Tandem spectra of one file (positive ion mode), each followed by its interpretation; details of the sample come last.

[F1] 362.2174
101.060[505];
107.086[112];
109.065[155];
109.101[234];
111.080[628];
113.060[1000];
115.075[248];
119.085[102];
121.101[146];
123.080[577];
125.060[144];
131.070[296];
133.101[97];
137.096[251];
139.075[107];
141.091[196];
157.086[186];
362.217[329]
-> Likely formula C17H28O7 ([M+NH4]+, ion C17H32NO7+). Estimated probability 0.75. Retention 6.1 min.
Annotated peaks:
- 362.217 precursor
- 157.086 C8H13O3+
- 141.091 C8H13O2+
- 139.075 C8H11O2+
- 137.096 C9H13O+
- 133.101 C10H13+
- 131.070 C6H11O3+
- 125.060 C7H9O2+
- 123.080 C8H11O+
- 121.101 C9H13+
- 119.085 C9H11+
- 115.075 C6H11O2+
- 113.060 C6H9O2+
- 111.080 C7H11O+
- 109.101 C8H13+
- 109.065 C7H9O+
- 107.086 C8H11+
- 101.060 C5H9O2+

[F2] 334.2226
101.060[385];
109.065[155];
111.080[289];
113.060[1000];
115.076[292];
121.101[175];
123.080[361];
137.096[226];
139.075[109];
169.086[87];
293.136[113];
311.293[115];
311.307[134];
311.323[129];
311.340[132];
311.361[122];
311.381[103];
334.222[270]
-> Likely formula C16H28O6 ([M+NH4]+, ion C16H32NO6+). Estimated probability 0.84. Retention 4.1 min.
Annotated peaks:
- 334.222 precursor
- 169.086 C9H13O3+
- 139.075 C8H11O2+
- 137.096 C9H13O+
- 123.080 C8H11O+
- 121.101 C9H13+
- 115.076 C6H11O2+
- 113.060 C6H9O2+
- 111.080 C7H11O+
- 109.065 C7H9O+
- 101.060 C5H9O2+

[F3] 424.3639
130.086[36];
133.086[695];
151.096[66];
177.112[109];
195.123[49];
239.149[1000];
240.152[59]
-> Likely Laureth-5, CCCCCCCCCCCCOCCOCCOCCOCCOCCO or a close isomer (C22H46O6, [M+NH4]+). Estimated probability 0.79. Retention 7.8 min.
Annotated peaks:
- 239.149 C10H23O6+
- 195.123 C8H19O5+
- 151.096 C6H15O4+
Possible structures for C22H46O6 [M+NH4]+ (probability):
- Laureth-5, CCCCCCCCCCCCOCCOCCOCCOCCOCCO, p=44%
- CCCCCCCCCCC(C)OCCOCCOCCOCCOCCO, p=17%
- CCCCCCCCCC(CC)OCCOCCOCCOCCOCCO, p=4%
- CCCCCCCC(CCCC)OCCOCCOCCOCCOCCO, p=3%
- not listed, p=32%

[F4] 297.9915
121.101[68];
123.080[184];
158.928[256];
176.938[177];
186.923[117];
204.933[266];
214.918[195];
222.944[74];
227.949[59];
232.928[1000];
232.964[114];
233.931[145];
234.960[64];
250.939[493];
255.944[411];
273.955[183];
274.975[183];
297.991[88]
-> Reads as inorganic or metal-containing ion. Estimated probability 0.65. Retention 0.6 min.

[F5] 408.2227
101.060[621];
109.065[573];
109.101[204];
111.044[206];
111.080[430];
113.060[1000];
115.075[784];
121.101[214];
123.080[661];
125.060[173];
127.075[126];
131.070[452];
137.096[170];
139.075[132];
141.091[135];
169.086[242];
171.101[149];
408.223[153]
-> Likely formula C18H30O9 ([M+NH4]+, ion C18H34NO9+). Estimated probability 0.76. Retention 4.8 min.
Annotated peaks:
- 408.223 precursor
- 171.101 C9H15O3+
- 169.086 C9H13O3+
- 141.091 C8H13O2+
- 139.075 C8H11O2+
- 137.096 C9H13O+
- 131.070 C6H11O3+
- 127.075 C7H11O2+
- 125.060 C7H9O2+
- 123.080 C8H11O+
- 121.101 C9H13+
- 115.075 C6H11O2+
- 113.060 C6H9O2+
- 111.080 C7H11O+
- 111.044 C6H7O2+
- 109.101 C8H13+
- 109.065 C7H9O+
- 101.060 C5H9O2+

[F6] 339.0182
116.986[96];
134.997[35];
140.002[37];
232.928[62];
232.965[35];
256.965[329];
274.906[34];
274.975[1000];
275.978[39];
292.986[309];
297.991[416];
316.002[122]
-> Reads as inorganic or metal-containing ion. Estimated probability 0.80. Retention 0.6 min.

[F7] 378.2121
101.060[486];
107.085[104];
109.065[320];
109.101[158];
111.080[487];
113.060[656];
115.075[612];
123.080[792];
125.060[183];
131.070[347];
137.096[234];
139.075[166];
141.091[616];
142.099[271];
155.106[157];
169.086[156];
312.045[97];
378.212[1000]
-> Best ion formula, uncertain: C17H32NO8+. Estimated probability 0.58. Retention 6.9 min.
Annotated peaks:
- 378.212 precursor
- 169.086 C9H13O3+
- 155.106 C9H15O2+
- 141.091 C8H13O2+
- 139.075 C8H11O2+
- 137.096 C9H13O+
- 131.070 C6H11O3+
- 125.060 C7H9O2+
- 123.080 C8H11O+
- 115.075 C6H11O2+
- 113.060 C6H9O2+
- 111.080 C7H11O+
- 109.101 C8H13+
- 109.065 C7H9O+
- 107.085 C8H11+
- 101.060 C5H9O2+

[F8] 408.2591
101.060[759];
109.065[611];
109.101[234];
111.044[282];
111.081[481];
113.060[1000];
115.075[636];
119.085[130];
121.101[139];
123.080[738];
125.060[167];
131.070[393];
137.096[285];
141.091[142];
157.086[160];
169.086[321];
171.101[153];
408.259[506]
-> Likely formula C19H34O8 ([M+NH4]+, ion C19H38NO8+). Estimated probability 0.77. Retention 4.8 min.
Annotated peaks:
- 408.259 precursor
- 171.101 C9H15O3+
- 169.086 C9H13O3+
- 157.086 C8H13O3+
- 141.091 C8H13O2+
- 137.096 C9H13O+
- 131.070 C6H11O3+
- 125.060 C7H9O2+
- 123.080 C8H11O+
- 121.101 C9H13+
- 119.085 C9H11+
- 115.075 C6H11O2+
- 113.060 C6H9O2+
- 111.081 C7H11O+
- 111.044 C6H7O2+
- 109.101 C8H13+
- 109.065 C7H9O+
- 101.060 C5H9O2+

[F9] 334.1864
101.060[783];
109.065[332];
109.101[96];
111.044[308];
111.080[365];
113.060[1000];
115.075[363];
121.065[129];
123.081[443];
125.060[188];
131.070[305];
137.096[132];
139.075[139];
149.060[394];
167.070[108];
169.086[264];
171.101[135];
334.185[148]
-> Likely formula C15H24O7 ([M+NH4]+, ion C15H28NO7+). Estimated probability 0.86. Retention 4.5 min.
Annotated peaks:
- 334.185 precursor
- 171.101 C9H15O3+
- 169.086 C9H13O3+
- 167.070 C9H11O3+
- 149.060 C9H9O2+
- 139.075 C8H11O2+
- 137.096 C9H13O+
- 131.070 C6H11O3+
- 125.060 C7H9O2+
- 123.081 C8H11O+
- 121.065 C8H9O+
- 115.075 C6H11O2+
- 113.060 C6H9O2+
- 111.080 C7H11O+
- 111.044 C6H7O2+
- 109.101 C8H13+
- 109.065 C7H9O+
- 101.060 C5H9O2+

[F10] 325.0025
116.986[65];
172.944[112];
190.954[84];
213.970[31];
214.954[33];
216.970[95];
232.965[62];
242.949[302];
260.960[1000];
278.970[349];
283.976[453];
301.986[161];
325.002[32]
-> Reads as inorganic or metal-containing ion. Estimated probability 0.80. Retention 0.6 min.

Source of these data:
MS platform: Q Exactive
Sample metadata: method: Q Exactive, C18 reverse phase, ESI positive, data-dependent MS/MS; run type: blank
Dataset: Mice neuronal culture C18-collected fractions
